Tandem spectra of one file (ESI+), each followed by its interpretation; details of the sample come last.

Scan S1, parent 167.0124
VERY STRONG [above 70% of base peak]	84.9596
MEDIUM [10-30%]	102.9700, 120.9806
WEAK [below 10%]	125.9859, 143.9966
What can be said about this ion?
Likely inorganic or metal-containing ion. Confidence 0.80. Observed at 211 s.

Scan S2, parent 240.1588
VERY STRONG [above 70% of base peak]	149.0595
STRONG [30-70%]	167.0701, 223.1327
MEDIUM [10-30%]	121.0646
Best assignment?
Ion formula C13H22NO3+; adduct and structure open. Much of the strong signal is not assigned to this ion. Observed at 207 s.

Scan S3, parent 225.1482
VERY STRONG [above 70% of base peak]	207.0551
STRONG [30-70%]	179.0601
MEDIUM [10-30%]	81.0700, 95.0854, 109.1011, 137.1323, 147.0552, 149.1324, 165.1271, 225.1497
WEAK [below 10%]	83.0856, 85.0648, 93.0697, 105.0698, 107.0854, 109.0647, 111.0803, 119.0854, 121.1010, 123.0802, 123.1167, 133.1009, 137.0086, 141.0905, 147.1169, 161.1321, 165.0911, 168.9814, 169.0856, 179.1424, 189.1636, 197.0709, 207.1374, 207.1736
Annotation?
Likely formula C13H20O3 ([M+H]+, ion C13H21O3+). Observed at 199 s.

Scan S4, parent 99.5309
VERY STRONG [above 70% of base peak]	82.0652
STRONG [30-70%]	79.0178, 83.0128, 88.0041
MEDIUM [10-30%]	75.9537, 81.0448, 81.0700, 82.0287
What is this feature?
Not annotated. Observed at 189 s.

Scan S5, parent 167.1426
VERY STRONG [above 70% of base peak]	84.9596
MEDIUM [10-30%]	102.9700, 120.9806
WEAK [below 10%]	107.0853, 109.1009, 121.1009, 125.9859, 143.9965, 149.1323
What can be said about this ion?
Ion formula C11H19O+; adduct and structure open. A better scan would help confirm this. Much of the strong signal is not assigned to this ion. Observed at 179 s.

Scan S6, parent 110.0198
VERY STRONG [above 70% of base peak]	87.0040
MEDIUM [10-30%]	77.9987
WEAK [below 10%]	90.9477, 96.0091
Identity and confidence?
Reads as magnesium adduct ion (MgC2H4N3O+). Confidence 0.92. Observed at 201 s.

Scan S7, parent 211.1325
VERY STRONG [above 70% of base peak]	147.1166 [C11H15+ loss of CH2O2 + H2O]
STRONG [30-70%]	81.0699 [C6H9+], 105.0697 [C8H9+], 119.0854 [C9H11+ loss of C3H8O3], 123.1166 [C9H15+ loss of C3H4O3]
MEDIUM [10-30%]	79.0543 [C6H7+], 91.0541 [C7H7+], 93.0697 [C7H9+], 95.0854 [C7H11+], 97.0647 [C6H9O+], 107.0854 [C8H11+], 109.1010 [C8H13+], 121.1010 [C9H13+ loss of C3H6O3], 133.1010 [C10H13+ loss of C2H6O3], 157.1010 [C12H13+ loss of 3 H2O], 165.1272 [C11H17O+ loss of CH2O2], 175.1115 [C12H15O+ loss of 2 H2O]
WEAK [below 10%]	83.0492 [C5H7O+], 83.0855 [C6H11+], 85.0647 [C5H9O+], 86.0962, 95.0490 [C6H7O+], 99.0438, 99.0802 [C6H11O+], 109.0647 [C7H9O+], 111.0805, 123.0803 [C8H11O+ loss of C4H8O2], 127.0753 [C7H11O2+ loss of C5H8O], 129.0695 [C10H9+ loss of C2H10O3], 131.0852 [C10H11+ loss of C2H8O3], 135.1162 [C10H15+ loss of C2H4O3], 137.1324, 149.0959 [C10H13O+ loss of C2H6O2], 175.1478, 193.1221 [C12H17O2+ loss of H2O], 193.1584
What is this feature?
A weak lead: FA 12:2;O2, C12H20O4, [M+H-H2O]+. Confidence 0.58. Observed at 192 s.

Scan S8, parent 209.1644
VERY STRONG [above 70% of base peak]	209.1651 [C12H21N2O+ precursor]
MEDIUM [10-30%]	95.0853 [C7H11+], 135.1166 [C10H15+ loss of C2H6N2O], 149.1322 [C11H17+ loss of CH4N2O], 191.1426
WEAK [below 10%]	79.0544 [C6H7+], 81.0699 [C6H9+], 83.0856 [C6H11+], 84.0808 [C5H10N+], 84.9599, 85.0649 [C5H9O+], 93.0698 [C7H9+], 95.0493 [C6H7O+], 97.0648 [C6H9O+], 105.0700 [C8H9+], 107.0853 [C8H11+], 109.1012 [C8H13+], 113.0598, 121.0646 [C8H9O+ loss of C4H12N2], 121.1010 [C9H13+ loss of C3H8N2O], 123.0805 [C8H11O+ loss of C4H10N2], 123.1168 [C9H15+ loss of C3H6N2O], 131.0855 [C10H11+ loss of C2H10N2O], 133.1009 [C10H13+ loss of C2H8N2O], 135.0803 [C9H11O+ loss of C3H10N2], 145.1012 [C11H13+ loss of CH8N2O], 147.1174 [C11H15+ loss of CH6N2O], 149.0962 [C10H13O+ loss of C2H8N2], 151.1117 [C10H15O+ loss of C2H6N2], 153.0911, 163.1121 [C11H15O+ loss of CH6N2], 163.1478, 173.1323, 191.1795, 192.1009, 194.1407 [C11H18N2O+•]
Best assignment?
Likely formula C12H20N2O ([M+H]+, ion C12H21N2O+). Confidence 0.74. Observed at 194 s.

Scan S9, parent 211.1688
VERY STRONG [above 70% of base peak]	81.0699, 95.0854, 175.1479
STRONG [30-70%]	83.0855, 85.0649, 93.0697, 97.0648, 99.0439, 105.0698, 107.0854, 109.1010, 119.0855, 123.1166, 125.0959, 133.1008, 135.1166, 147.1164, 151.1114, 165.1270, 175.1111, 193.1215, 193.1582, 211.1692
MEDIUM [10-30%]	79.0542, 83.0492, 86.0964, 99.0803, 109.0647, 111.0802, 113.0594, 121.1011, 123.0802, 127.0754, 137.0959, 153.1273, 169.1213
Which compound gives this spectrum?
Mass differences fit H2O to 193.1582, 2 H2O to 175.1479, C3H6 to 169.1213, C2H6O to 165.1270. By mass alone: 165.1270 C11H17O+, 153.1273 C10H17O+, 151.1114 C10H15O+, 137.0959 C9H13O+, 135.1166 C10H15+, 127.0754 C7H11O2+, 125.0959 C8H13O+, 123.1166 C9H15+, 123.0802 C8H11O+, 121.1011 C9H13+, 113.0594 C6H9O2+, 111.0802 C7H11O+, 109.1010 C8H13+, 109.0647 C7H9O+, 107.0854 C8H11+, 99.0803 C6H11O+, 99.0439 C5H7O2+, 97.0648 C6H9O+, 95.0854 C7H11+, 93.0697 C7H9+, 85.0649 C5H9O+, 83.0855 C6H11+, 83.0492 C5H7O+, 81.0699 C6H9+, 79.0542 C6H7+. Observed at 186 s.

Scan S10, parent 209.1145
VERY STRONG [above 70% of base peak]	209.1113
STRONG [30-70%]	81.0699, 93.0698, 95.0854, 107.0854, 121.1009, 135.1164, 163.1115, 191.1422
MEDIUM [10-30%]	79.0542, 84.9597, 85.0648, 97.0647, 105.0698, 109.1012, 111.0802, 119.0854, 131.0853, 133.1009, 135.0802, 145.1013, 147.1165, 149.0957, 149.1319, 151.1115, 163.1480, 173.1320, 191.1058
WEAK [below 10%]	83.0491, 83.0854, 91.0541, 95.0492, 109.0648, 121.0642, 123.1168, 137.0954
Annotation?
Tentative formulas, best first: C10H18NaO3+ (62% of fragment height). By mass alone: 135.0802 C9H11O+, 123.1168 C9H15+, 111.0802 C7H11O+, 109.1012 C8H13+, 97.0647 C6H9O+, 95.0854 C7H11+, 85.0648 C5H9O+, 83.0854 C6H11+, 83.0491 C5H7O+, 81.0699 C6H9+. Observed at 178 s.

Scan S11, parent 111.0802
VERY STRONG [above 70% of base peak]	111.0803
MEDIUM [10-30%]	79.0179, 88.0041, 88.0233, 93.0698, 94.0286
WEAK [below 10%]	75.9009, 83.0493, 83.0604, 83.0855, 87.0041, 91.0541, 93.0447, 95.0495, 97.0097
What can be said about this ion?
Likely formula C7H10O ([M+H]+, ion C7H11O+). Observed at 204 s.

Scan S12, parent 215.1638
VERY STRONG [above 70% of base peak]	161.1322 [C12H17+ loss of 3 H2O], 179.1426 [C12H19O+ loss of 2 H2O]
STRONG [30-70%]	81.0699 [C6H9+], 95.0853 [C7H11+], 137.0706, 137.1321 [C10H17+ loss of C2H6O3]
MEDIUM [10-30%]	83.0855 [C6H11+], 85.0648 [C5H9O+], 93.0696 [C7H9+], 97.0647 [C6H9O+], 99.0802 [C6H11O+], 105.0697 [C8H9+], 107.0852 [C8H11+], 109.0758, 109.1009 [C8H13+], 119.0853 [C9H11+ loss of C3H12O3], 121.1008 [C9H13+ loss of C3H10O3], 123.0800, 133.1008 [C10H13+ loss of C2H10O3], 135.1165 [C10H15+ loss of C2H8O3], 197.1532 [C12H21O2+ loss of H2O]
WEAK [below 10%]	79.0540, 91.0541 [C7H7+], 97.1010 [C7H13+], 109.0646 [C7H9O+], 111.0801 [C7H11O+], 113.0957, 115.0752 [C6H11O2+], 127.0749 [C7H11O2+ loss of C5H12O], 137.0956 [C9H13O+ loss of C3H10O2], 141.0907 [C8H13O2+ loss of C4H10O], 151.1478 [C11H19+ loss of CH2O2 + H2O], 170.0960, 176.9380, 187.1227, 198.0907
Which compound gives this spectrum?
Likely formula C12H22O3 ([M+H]+, ion C12H23O3+). Confidence 0.83. Observed at 187 s.

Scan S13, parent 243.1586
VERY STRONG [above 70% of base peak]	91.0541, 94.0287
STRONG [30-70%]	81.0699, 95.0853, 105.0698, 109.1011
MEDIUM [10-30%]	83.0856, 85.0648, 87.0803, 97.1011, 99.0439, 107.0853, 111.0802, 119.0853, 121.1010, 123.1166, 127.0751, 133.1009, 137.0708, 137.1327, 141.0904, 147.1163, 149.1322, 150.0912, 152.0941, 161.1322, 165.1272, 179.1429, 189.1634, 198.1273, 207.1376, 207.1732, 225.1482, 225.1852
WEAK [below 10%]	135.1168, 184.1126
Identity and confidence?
Mass differences fit H2O to 225.1482, 2 H2O to 207.1376, CH2O2 + H2O to 179.1429, C6H10O4 to 97.1011. By mass alone: 165.1272 C11H17O+, 149.1322 C11H17+, 137.1327 C10H17+, 135.1168 C10H15+, 127.0751 C7H11O2+, 123.1166 C9H15+, 121.1010 C9H13+, 111.0802 C7H11O+, 109.1011 C8H13+, 107.0853 C8H11+, 99.0439 C5H7O2+, 97.1011 C7H13+, 95.0853 C7H11+, 87.0803 C5H11O+, 85.0648 C5H9O+, 83.0856 C6H11+, 81.0699 C6H9+. Observed at 208 s.

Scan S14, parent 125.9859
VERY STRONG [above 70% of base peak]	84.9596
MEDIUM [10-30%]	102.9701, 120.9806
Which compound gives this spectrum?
Reads as calcium adduct ion (CaC3H4NO2+). Confidence 0.65. Observed at 183 s.

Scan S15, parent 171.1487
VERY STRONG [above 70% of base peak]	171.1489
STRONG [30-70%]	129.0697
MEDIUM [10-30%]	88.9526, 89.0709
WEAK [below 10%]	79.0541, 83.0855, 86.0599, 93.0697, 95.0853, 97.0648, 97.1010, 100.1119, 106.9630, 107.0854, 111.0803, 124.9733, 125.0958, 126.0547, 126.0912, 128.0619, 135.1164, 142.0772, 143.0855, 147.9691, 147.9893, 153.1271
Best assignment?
Ion formula probably C9H19N2O+. Observed at 193 s.

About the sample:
Source: Homo sapiens
Instrument: Q Exactive
Extract: methanol-water (1:1)
Clinical group: no disease reported
Material: tooth powder
Method: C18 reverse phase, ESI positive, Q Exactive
Data set: phase2 1000 teeth
